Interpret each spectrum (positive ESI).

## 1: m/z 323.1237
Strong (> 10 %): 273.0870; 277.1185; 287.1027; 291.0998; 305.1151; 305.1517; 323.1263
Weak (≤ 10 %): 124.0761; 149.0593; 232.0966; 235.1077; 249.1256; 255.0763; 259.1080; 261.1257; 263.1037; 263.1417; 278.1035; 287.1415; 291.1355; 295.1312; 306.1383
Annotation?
Mass differences fit 2 H2O to 287.1027, CH2O2 to 277.1185. Fragments with one fitting formula: 124.0761 C7H10NO+. It comes off at 180 s.

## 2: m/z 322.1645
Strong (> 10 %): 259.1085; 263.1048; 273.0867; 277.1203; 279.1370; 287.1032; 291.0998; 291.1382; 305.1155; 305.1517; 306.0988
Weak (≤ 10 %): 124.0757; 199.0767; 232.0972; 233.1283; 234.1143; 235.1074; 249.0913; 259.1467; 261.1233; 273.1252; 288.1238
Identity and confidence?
Best ion formula, uncertain: C17H24NO5+. The call may need more than this one scan. Some main peaks are unassigned, so the spectrum may be mixed. It comes off at 179 s.

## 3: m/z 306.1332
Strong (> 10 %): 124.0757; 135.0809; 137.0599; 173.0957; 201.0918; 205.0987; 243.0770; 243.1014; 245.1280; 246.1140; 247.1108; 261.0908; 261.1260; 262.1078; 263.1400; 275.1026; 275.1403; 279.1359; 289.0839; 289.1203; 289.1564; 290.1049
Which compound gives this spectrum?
Fragments with one fitting formula: 137.0599 C8H9O2+, 135.0809 C9H11O+, 124.0757 C7H10NO+. It comes off at 172 s.

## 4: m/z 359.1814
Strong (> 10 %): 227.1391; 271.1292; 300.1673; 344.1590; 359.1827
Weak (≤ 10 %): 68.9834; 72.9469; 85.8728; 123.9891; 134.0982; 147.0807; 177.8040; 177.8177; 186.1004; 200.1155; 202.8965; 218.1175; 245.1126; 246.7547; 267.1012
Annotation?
Likely formula C16H26N2O7 ([M+H]+, ion C16H27N2O7+). It comes off at 104 s.
Peak assignments: 147.0807 C10H11O+; 218.1175 C13H16NO2+; 227.1391 C11H19N2O3+; 245.1126 C10H17N2O5+; 271.1292 C12H19N2O5+; 300.1673 C14H24N2O5+•; 359.1827 C16H27N2O7+ precursor

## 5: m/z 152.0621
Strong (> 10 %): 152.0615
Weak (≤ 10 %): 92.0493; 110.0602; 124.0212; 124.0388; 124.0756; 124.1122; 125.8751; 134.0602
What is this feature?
Unassigned. It comes off at 107 s.

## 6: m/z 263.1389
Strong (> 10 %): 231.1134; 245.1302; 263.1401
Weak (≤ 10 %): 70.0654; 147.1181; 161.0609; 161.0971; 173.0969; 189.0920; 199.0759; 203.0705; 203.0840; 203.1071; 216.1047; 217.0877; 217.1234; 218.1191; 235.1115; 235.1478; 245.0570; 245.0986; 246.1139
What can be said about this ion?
Best ion formula, uncertain: C14H19N2O3+. It comes off at 135 s.

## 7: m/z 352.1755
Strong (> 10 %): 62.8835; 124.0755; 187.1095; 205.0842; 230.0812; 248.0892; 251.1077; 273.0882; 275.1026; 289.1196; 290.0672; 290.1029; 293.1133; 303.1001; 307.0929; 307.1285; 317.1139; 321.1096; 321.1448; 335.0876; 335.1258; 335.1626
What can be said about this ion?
Best ion formula, uncertain: C18H26NO6+. The call may need more than this one scan. Some main peaks are unassigned, so the spectrum may be mixed. It comes off at 157 s.

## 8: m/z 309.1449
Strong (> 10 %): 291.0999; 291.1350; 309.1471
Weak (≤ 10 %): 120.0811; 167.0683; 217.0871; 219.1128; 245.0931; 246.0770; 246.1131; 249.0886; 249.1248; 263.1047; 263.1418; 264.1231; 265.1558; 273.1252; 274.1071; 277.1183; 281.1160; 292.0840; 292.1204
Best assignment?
Mass differences fit H2O to 291.1350, CH4O to 277.1183, H2O + NH3 to 274.1071, C2H4O2 to 249.1248. Fragments with one fitting formula: 120.0811 C8H10N+. It comes off at 123 s.

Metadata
Source given for the study: environmental samples
Instrument: Q Exactive
Preparation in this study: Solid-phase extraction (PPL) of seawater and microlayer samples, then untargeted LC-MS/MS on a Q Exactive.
Setting: seaspray mesocosm
Extract: solid-phase extraction (PPL)
Material: total organic matter
Title: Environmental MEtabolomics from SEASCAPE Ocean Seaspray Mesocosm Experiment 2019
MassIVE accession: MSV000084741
